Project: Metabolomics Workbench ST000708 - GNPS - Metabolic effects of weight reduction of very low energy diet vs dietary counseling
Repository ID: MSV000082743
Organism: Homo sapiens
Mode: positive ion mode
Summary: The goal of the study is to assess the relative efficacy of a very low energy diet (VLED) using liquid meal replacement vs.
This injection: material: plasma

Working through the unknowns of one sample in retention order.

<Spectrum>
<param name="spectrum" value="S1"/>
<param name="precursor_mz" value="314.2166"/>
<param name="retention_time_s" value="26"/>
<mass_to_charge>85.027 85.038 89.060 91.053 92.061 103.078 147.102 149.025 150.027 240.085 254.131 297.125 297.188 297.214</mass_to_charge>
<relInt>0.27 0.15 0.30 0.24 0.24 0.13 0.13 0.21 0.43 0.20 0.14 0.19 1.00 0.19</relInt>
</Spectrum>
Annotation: Fragments with one fitting formula: 89.060 C4H9O2+. No confident formula. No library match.

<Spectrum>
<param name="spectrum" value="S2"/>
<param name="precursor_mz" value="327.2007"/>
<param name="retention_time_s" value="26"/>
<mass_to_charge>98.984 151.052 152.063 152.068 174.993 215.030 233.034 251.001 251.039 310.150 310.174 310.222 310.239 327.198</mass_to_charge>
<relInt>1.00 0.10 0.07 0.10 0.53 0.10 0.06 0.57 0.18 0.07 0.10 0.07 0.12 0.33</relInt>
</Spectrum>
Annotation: Ion formula probably C14H31O8+. This spectrum alone may not be enough to confirm it.

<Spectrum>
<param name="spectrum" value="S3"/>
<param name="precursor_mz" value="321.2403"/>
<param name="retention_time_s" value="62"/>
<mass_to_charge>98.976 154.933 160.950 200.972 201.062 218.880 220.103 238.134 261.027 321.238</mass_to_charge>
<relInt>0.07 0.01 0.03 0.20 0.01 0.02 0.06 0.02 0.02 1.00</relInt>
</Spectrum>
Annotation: Ion formula probably C18H34NaO3+. Another ion of the same compound would help confirm this.

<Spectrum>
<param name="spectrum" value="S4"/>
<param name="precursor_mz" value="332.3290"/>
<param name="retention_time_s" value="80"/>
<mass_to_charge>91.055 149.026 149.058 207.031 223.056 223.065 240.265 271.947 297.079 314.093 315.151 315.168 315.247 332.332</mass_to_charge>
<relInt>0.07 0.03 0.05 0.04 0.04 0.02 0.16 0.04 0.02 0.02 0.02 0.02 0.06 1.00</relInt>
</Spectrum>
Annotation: Ion formula probably C23H42N+.

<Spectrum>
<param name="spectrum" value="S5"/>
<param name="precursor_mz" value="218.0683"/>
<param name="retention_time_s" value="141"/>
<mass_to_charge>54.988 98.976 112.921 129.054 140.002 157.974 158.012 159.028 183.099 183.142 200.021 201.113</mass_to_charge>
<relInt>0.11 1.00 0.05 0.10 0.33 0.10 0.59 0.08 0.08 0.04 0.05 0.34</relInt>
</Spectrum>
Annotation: Probably not a sample metabolite as such: calcium adduct ion, CaC5H17NO4Na+. Confidence 0.55.

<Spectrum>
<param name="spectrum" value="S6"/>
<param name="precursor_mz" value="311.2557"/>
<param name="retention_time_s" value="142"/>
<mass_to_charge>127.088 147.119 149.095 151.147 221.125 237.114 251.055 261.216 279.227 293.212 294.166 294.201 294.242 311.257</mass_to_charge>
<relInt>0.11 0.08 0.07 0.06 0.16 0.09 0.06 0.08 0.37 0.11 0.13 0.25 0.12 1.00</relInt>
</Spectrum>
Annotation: Ion formula probably C17H36NaO3+. Another ion of the same compound would help confirm this.

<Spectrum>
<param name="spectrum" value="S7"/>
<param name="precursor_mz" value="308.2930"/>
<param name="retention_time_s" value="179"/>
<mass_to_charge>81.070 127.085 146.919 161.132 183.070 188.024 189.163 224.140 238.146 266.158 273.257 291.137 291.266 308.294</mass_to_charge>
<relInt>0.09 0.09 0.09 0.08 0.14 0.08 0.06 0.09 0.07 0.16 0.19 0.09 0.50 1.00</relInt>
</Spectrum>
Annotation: Mass differences fit NH3 to 291.266, H2O + NH3 to 273.257. Fragments with one fitting formula: 81.070 C6H9+. No confident formula. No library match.

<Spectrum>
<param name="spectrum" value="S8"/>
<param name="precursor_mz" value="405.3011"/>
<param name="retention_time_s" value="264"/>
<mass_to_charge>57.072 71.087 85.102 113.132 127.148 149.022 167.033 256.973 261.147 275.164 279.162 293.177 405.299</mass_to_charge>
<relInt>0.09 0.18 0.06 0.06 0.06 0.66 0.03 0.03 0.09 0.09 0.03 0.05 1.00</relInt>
<assignment>"" "" "" "C8H17+" "C9H19+" "C8H5O3+" "C8H7O4+" "" "C16H21O3+" "C17H23O3+" "" "" "precursor"</assignment>
</Spectrum>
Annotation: Likely formula C25H40O4 ([M+H]+, ion C25H41O4+). A better scan would help confirm this. Confidence 0.83.
Ranked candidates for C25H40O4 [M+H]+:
2-O-(6-methylheptyl) 1-O-nonyl benzene-1,2-dicarboxylate, CCCCCCCCCOC(=O)c1ccccc1C(=O)OCCCCCC(C)C (0.06)
CC(C)CCCCCCOC(=O)c1ccccc1C(=O)OCCCCCC(C)C (0.05)
2-(15-methylhexadecoxycarbonyl)benzoic acid, CC(C)CCCCCCCCCCCCCCOC(=O)c1ccccc1C(=O)O (0.04)
2-(14-methylhexadecoxycarbonyl)benzoic acid, CCC(C)CCCCCCCCCCCCCOC(=O)c1ccccc1C(=O)O (0.03)
CCCCCCCCCOC(=O)c1ccccc1C(=O)OC(C)CCCC(C)C (0.03)
other (0.79)

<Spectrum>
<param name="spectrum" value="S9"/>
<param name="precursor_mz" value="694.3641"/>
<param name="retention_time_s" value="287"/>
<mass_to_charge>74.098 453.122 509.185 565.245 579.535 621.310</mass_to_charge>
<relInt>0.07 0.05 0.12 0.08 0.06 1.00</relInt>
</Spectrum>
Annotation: Tentative formulas, best first: C32H56NO15+ (81% of fragment height). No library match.

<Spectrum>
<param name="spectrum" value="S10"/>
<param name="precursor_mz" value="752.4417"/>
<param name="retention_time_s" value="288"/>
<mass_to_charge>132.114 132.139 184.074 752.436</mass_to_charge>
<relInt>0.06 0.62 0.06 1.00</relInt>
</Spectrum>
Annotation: Fragments with one fitting formula: 132.139 C7H18NO+, 132.114 C5H14N3O+. No confident formula. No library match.

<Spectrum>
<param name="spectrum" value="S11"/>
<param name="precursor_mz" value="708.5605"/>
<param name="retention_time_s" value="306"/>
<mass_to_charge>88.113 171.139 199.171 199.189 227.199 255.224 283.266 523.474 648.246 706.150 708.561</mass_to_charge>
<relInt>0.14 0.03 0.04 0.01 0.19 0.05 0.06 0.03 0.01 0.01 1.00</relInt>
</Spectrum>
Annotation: Ion formula probably C38H78NO10+. This spectrum alone may not be enough to confirm it.

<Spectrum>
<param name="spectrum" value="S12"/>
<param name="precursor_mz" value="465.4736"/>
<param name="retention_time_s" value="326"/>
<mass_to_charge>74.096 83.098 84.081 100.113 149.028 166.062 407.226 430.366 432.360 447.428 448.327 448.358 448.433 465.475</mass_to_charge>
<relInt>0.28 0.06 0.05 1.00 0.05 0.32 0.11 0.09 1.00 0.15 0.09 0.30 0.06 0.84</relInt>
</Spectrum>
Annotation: Fragments with one fitting formula: 100.113 C6H14N+, 84.081 C5H10N+, 74.096 C4H12N+. No confident formula. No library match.

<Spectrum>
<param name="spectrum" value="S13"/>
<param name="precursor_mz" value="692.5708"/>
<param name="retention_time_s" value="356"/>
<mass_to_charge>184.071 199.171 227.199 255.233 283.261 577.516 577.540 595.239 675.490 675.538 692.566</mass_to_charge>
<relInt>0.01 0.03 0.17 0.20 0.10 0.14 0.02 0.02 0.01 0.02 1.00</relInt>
<assignment>"" "" "C14H27O2+" "C16H31O2+" "" "C37H69O4+" "" "" "" "C38H75O9+" "precursor"</assignment>
</Spectrum>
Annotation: Likely formula C38H74O9 ([M+NH4]+, ion C38H78NO9+). Confidence 0.86.
Ranked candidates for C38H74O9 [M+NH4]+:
CCCCCCCCCCCCCC(=O)OCCOCCOCCOCCOCCOCCOC(=O)CCCCCCCCCCC (in silico) (0.22)
other (0.78)

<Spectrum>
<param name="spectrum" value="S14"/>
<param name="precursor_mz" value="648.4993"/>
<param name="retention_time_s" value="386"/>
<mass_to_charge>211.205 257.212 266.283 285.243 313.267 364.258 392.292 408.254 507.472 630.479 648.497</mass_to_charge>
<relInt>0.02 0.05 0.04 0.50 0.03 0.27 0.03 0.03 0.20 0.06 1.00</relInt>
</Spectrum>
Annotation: Composition C35H71NO7P+; not identified further.

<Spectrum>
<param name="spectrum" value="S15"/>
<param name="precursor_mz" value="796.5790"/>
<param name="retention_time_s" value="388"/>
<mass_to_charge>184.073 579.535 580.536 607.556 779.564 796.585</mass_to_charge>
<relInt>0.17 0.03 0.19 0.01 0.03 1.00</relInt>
<assignment>"C5H15NO4P+" "C37H71O4+" "" "" "" "precursor"</assignment>
</Spectrum>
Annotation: Ion formula probably C45H83NO8P+. Confidence 0.65.

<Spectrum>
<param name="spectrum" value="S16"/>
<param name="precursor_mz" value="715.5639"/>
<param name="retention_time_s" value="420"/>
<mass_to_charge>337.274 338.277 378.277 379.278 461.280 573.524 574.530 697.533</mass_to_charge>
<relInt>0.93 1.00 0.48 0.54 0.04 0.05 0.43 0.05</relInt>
<assignment>"C21H37O3+" "" "C23H38O4+•" "" "" "C38H69O3+" "C38H70O3+•" ""</assignment>
</Spectrum>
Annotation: Ion formula probably C41H80O7P+. Confidence 0.73.

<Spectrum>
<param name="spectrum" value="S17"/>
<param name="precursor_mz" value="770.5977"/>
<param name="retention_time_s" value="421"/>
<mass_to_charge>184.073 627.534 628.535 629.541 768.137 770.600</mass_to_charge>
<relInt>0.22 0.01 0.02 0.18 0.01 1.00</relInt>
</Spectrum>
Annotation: Tentatively the lipid PC O-36:4 (C44H82NO7P, [M+H]+). The selected precursor is its M+2 isotope peak. Confidence 0.69.

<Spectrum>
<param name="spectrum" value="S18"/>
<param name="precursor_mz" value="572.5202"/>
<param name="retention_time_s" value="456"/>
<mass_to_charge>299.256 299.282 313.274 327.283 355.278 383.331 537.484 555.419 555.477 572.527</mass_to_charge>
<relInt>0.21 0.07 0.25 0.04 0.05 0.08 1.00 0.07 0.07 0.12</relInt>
<assignment>"" "" "C19H37O3+" "" "" "" "C34H65O4+" "" "" "precursor"</assignment>
</Spectrum>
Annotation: Ion formula probably C34H70NO5+.

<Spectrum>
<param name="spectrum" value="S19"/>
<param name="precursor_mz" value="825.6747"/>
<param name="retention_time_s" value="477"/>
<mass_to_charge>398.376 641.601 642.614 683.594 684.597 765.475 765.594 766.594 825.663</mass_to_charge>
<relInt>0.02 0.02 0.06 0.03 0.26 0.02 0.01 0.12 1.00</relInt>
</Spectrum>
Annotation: Tentatively the lipid SM 41:1;O2 (C46H93N2O6P, [M+Na]+). The selected precursor is its M+2 isotope peak. Confidence 0.50.

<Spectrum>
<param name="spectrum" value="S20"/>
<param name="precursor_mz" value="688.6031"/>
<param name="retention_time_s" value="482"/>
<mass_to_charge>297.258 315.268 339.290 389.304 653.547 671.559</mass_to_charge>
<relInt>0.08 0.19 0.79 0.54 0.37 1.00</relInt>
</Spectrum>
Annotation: Ion formula probably C47H78NO2+. This spectrum alone may not be enough to confirm it.

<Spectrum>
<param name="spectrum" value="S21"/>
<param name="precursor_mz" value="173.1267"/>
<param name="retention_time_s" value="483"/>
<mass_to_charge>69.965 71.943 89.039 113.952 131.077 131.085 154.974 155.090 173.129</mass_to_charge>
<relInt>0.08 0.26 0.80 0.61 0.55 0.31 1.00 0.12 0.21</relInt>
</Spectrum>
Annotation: No confident formula. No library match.

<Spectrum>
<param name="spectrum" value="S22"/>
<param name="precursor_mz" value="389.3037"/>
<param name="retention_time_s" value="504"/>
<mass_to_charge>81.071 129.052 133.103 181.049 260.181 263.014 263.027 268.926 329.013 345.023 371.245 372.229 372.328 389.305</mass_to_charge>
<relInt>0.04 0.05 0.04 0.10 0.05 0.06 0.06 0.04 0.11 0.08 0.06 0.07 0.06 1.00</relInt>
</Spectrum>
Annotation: No confident formula. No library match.

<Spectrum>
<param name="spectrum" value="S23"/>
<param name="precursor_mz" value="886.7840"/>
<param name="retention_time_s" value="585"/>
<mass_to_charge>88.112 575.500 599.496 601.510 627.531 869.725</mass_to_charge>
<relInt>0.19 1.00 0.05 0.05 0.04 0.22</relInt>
<assignment>"" "C37H67O4+" "" "" "C41H71O4+" ""</assignment>
</Spectrum>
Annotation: Ion formula probably C56H104NO6+. This spectrum alone may not be enough to confirm it. Confidence 0.79.

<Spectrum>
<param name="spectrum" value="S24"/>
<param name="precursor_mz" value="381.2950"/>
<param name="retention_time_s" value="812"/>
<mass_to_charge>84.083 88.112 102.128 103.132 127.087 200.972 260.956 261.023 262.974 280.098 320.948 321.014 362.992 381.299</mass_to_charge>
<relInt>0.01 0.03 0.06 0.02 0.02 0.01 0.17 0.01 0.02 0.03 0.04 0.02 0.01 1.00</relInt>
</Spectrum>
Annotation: Fragments with one fitting formula: 127.087 C6H11N2O+, 102.128 C6H16N+, 88.112 C5H14N+. No confident formula. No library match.

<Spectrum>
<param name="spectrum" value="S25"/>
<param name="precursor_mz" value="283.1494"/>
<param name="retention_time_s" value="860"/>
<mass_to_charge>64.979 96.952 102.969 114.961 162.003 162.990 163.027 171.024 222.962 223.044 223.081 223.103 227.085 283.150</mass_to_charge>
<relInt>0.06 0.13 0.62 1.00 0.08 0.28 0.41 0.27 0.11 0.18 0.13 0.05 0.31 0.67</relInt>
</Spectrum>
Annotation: Ion formula probably C12H28O3PS+.

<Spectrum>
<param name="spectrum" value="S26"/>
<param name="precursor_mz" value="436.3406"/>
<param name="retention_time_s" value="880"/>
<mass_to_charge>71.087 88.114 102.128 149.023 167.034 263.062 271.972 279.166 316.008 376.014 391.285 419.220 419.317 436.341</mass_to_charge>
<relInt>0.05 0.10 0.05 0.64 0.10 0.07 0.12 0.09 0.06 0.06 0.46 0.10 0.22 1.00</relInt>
<assignment>"" "" "" "C8H5O3+" "C8H7O4+" "" "" "" "" "" "C24H39O4+" "" "C26H43O4+" "precursor"</assignment>
</Spectrum>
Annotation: Likely formula C26H42O4 ([M+NH4]+, ion C26H46NO4+). A better scan would help confirm this. Confidence 0.82.

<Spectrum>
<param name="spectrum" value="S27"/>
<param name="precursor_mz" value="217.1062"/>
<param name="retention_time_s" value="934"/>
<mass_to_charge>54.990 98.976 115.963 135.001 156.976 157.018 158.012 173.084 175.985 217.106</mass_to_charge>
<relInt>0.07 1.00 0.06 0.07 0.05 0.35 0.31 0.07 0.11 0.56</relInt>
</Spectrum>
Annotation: Ion formula probably C10H17O5+. This spectrum alone may not be enough to confirm it. Much of the strong signal is not assigned to this ion.

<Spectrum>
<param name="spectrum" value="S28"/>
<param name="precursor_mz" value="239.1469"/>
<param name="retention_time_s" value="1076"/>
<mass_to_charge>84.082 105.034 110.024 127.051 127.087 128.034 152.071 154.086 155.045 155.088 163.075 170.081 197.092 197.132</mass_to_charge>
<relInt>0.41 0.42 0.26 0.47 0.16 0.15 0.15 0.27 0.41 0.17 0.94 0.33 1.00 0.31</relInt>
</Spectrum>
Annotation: Fragments with one fitting formula: 127.087 C6H11N2O+, 84.082 C5H10N+. No confident formula. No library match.
